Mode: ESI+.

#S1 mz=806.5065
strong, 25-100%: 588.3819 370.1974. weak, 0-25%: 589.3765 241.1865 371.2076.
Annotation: Ion C48H69N3NaO6+, likely [M+Na]+ of C48H69N3O6; structure open. A better scan would help confirm this. Estimated probability 0.75. Observed at 14.3 min.
Possible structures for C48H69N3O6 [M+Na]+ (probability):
- Irganox 3114, CC(C)(C)c1cc(Cn2c(=O)n(Cc3cc(C(C)(C)C)c(O)c(C(C)(C)C)c3)c(=O)n(Cc3cc(C(C)(C)C)c(O)c(C(C)(C)C)c3)c2=O)cc(C(C)(C)C)c1O, p=0.30
- none of these, p=0.70

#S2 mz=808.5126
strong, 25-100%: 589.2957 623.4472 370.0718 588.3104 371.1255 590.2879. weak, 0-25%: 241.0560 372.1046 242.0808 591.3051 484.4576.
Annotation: Best ion formula, uncertain: C48H69N3NaO6+. The selected precursor is its M+2 isotope peak. Estimated probability 0.60. Observed at 14.4 min.

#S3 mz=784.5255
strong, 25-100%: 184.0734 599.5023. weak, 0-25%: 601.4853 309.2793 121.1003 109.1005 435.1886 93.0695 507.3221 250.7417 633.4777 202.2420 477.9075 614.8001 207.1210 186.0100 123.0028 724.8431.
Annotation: Low-mass fragments fit 109.1005 C8H13+, 93.0695 C7H9+. Observed at 14.4 min.

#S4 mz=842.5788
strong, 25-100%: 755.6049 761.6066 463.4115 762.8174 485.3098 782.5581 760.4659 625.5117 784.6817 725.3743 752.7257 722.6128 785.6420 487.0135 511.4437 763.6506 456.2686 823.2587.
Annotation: Mass differences fit C2H4O2 to 782.5581. Observed at 14.5 min.

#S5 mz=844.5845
strong, 25-100%: 264.2684 [C18H34N+]. weak, 0-25%: 252.2692 [C17H34N+] 184.0732 [C5H15NO4P+] 282.2788 [C18H36NO+] 520.5081 [C34H66NO2+] 504.5124 [C34H66NO+] 283.0185 502.4968 [C34H64NO+] 490.4969 256.2665 222.0149 757.4227.
Annotation: A weak lead: PE 44:8, C49H82NO8P, [M+H]+. A better scan would help confirm this. Estimated probability 0.68. Observed at 14.5 min.

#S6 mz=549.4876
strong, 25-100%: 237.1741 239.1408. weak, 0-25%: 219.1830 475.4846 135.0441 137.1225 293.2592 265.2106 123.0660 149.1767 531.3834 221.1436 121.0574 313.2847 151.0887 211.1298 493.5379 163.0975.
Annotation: Ion formula C35H65O4+; adduct and structure open. A better scan would help confirm this. Observed at 14.6 min.

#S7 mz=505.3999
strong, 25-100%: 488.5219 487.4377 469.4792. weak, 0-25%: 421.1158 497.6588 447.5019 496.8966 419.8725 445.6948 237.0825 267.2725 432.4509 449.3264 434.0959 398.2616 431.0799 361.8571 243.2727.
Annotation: Best ion formula, uncertain: C30H53N2O4+. A better scan would help confirm this. Some main peaks are unassigned, so the spectrum may be mixed. Observed at 14.9 min.

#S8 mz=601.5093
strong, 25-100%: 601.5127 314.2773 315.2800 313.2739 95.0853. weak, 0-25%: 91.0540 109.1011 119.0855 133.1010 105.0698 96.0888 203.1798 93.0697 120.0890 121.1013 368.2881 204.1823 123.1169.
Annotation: Low-mass fragments fit 133.1010 C10H13+, 123.1169 C9H15+, 121.1013 C9H13+, 119.0855 C9H11+, 109.1011 C8H13+, 105.0698 C8H9+, 95.0853 C7H11+, 93.0697 C7H9+, 91.0540 C7H7+. Often a marker: 91.0540 (benzyl or tropylium); isomers are possible. Observed at 15.0 min.

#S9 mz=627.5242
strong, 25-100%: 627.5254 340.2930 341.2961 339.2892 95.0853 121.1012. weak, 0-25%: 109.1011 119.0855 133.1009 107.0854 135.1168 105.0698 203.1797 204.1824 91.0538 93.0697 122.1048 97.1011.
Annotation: Best ion formula, uncertain: C41H69O4+. The selected precursor is its M+2 isotope peak. Estimated probability 0.83. Observed at 15.2 min.

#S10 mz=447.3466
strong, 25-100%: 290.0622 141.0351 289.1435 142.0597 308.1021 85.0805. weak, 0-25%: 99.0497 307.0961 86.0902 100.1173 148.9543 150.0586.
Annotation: Best ion formula, uncertain: C28H47O4+. A better scan would help confirm this. Some main peaks are unassigned, so the spectrum may be mixed. Observed at 15.3 min.

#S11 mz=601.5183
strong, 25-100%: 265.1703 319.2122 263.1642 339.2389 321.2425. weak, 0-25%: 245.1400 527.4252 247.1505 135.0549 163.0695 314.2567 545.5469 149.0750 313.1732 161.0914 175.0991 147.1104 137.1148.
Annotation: Best ion formula, uncertain: C39H69O4+. A better scan would help confirm this. Observed at 15.4 min.

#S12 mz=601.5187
strong, 25-100%: 601.5184 [precursor] 95.0853 [C7H11+]. weak, 0-25%: 109.1011 [C8H13+] 121.1012 [C9H13+] 135.1168 [C10H15+] 97.1009 [C7H13+] 265.2526 [C18H33O+] 123.1168 [C9H15+] 93.0696 [C7H9+] 149.1326 [C11H17+] 137.1326 [C10H17+] 163.1481 [C12H19+] 107.0854 [C8H11+] 263.2370 [C18H31O+] 161.1324 [C12H17+] 139.1118 [C9H15O+] 247.2420 [C18H31+] 111.1167 [C8H15+].
Annotation: Ion C39H69O4+, likely [M+H-H2O]+ of C39H70O5; structure open. Estimated probability 0.84. Observed at 15.6 min.

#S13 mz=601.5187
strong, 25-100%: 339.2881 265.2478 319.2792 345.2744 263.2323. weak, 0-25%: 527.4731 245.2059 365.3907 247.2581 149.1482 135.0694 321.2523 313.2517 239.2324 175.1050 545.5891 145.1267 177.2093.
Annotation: Best ion formula, uncertain: C39H69O4+. Observed at 15.6 min.

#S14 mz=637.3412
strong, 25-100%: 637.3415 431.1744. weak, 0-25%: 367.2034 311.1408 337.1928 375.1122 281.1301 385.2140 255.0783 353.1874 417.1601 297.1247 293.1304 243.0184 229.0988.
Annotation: Tentative formulas, best first: C34H55O7P2+ (97% of fragment height). If right, neutral C34H54O7P2, [M+H]+. If C34H55O7P2+: main product ions: 431.1744 C20H33O6P2+, 375.1122 C16H25O6P2+, 367.2034 C20H32O4P+, 353.1874 C19H30O4P+, 337.1928 C19H30O3P+, 311.1408 C16H24O4P+, 281.1301 C15H22O3P+, 255.0783 C12H16O4P+. Observed at 15.7 min.

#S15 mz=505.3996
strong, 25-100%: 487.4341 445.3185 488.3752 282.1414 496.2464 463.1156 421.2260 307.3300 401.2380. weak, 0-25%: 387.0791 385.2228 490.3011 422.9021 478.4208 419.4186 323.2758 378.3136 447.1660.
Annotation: Best ion formula, uncertain: C30H53N2O4+. A better scan would help confirm this. Some main peaks are unassigned, so the spectrum may be mixed. Observed at 15.7 min.

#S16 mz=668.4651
strong, 25-100%: 308.1783 361.2473. weak, 0-25%: 650.4548 [C37H65NO6P+ loss of H2O] 210.1842 [C13H24NO+].
Annotation: Ion formula C37H67NO7P+; adduct and structure open. A better scan would help confirm this. Estimated probability 0.92. Observed at 15.8 min.

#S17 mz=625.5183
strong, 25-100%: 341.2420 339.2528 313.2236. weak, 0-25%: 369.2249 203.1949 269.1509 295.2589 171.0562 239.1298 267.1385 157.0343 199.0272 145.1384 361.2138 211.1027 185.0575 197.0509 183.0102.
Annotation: Ion formula C41H69O4+; adduct and structure open. A better scan would help confirm this. Some main peaks are unassigned, so the spectrum may be mixed. Observed at 15.9 min.

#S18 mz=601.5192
strong, 25-100%: 601.5186 [precursor] 95.0853 [C7H11+] 109.1011 [C8H13+] 93.0696 [C7H9+] 121.1012 [C9H13+] 107.0854 [C8H11+]. weak, 0-25%: 135.1169 [C10H15+] 123.1168 [C9H15+] 177.1638 [C13H21+] 97.1009 [C7H13+] 239.2372 [C16H31O+] 339.2896 [C21H39O3+] 91.0540 [C7H7+] 137.1325 [C10H17+] 133.1011 [C10H13+] 105.0698 [C8H9+] 119.0855 [C9H11+] 149.1324 [C11H17+].
Annotation: Ion C39H69O4+, likely [M+H-H2O]+ of C39H70O5; structure open. Estimated probability 0.81. Observed at 16.0 min.

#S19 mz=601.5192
strong, 25-100%: 339.3055 [C25H39+] 313.2898 [C23H37+] 345.2973. weak, 0-25%: 271.2405 177.1852 239.2147 289.3073 527.5732 175.1786 327.2963 189.1685 245.2672 135.0481 263.2244 247.1989 265.2856 337.3144 145.0894.
Annotation: Best ion formula, uncertain: C39H69O4+. A better scan would help confirm this. Estimated probability 0.75. Observed at 16.0 min.

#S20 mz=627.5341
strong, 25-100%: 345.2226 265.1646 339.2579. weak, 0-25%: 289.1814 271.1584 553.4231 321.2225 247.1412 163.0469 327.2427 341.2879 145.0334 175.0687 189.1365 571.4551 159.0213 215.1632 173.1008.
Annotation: Ion formula C41H71O4+; adduct and structure open. A better scan would help confirm this. Some main peaks are unassigned, so the spectrum may be mixed. Observed at 16.0 min.

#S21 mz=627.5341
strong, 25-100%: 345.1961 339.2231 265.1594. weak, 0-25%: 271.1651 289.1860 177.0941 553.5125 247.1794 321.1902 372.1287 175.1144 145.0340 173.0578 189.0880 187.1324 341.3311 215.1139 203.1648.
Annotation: Ion formula C41H71O4+; adduct and structure open. A better scan would help confirm this. Some main peaks are unassigned, so the spectrum may be mixed. Observed at 16.2 min.

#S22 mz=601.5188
strong, 25-100%: 313.2740 [C19H37O3+] 601.5190 [precursor] 95.0853 [C7H11+]. weak, 0-25%: 109.1011 [C8H13+] 93.0697 [C7H9+] 121.1012 [C9H13+] 107.0854 [C8H11+] 135.1169 [C10H15+] 123.1168 [C9H15+] 341.3054 [C21H41O3+] 205.1952 [C15H25+] 239.2372 [C16H31O+] 367.2846 [C22H39O4+] 97.1010 [C7H13+] 271.2423 [C20H31+] 159.1167 [C12H15+] 131.0857 [C10H11+] 149.1326 [C11H17+].
Annotation: Best ion formula, uncertain: C39H69O4+. Observed at 16.4 min.

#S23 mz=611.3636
strong, 25-100%: 499.2395 [C32H36O3P+ loss of C8H16] 555.3021 [C36H44O3P+ loss of C4H8]. weak, 0-25%: 443.1768 [C28H28O3P+ loss of C12H24] 611.3644 [precursor].
Annotation: Best ion formula, uncertain: C40H52O3P+. Class: Benzene and substituted derivatives. Estimated probability 0.66. Observed at 16.5 min.
Possible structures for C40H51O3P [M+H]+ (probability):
- CC(C)(C)c1ccc(OP(Oc2ccc(-c3ccccc3)cc2)Oc2ccc(C(C)(C)C)cc2C(C)(C)C)c(C(C)(C)C)c1 (in silico), p=0.10
- none of these, p=0.90

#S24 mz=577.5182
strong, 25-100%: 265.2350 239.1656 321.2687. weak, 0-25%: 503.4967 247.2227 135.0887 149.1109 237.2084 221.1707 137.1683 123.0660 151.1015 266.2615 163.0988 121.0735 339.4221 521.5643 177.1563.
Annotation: Ion formula C37H69O4+; adduct and structure open. A better scan would help confirm this. Observed at 16.7 min.

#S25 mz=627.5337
strong, 25-100%: 341.3056 [C21H41O3+] 627.5353 [precursor] 95.0854 [C7H11+]. weak, 0-25%: 119.0856 [C9H11+] 203.1796 [C15H23+] 109.1012 [C8H13+] 133.1013 [C10H13+] 91.0540 [C7H7+] 105.0698 [C8H9+] 93.0698 [C7H9+] 97.1011 [C7H13+] 395.3162 [C24H43O4+] 123.1170 [C9H15+] 121.1014 [C9H13+] 147.1171 [C11H15+] 131.0858 [C10H11+] 107.0856 [C8H11+] 117.0699 [C9H9+].
Annotation: Best ion formula, uncertain: C41H71O4+. Observed at 17.0 min.

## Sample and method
Species: Homo sapiens
Acquired on: LTQ Orbitrap Velos
Treatment: Zika virus infection
Method: positive ion mode lipidomics, LC-MS/MS
Material: cultured cells (lipid extract)
Time: 48 h post infection
Strain: Huh7 cell line
Dataset: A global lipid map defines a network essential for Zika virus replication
Keywords: lipidomics, Zika virus
Accession: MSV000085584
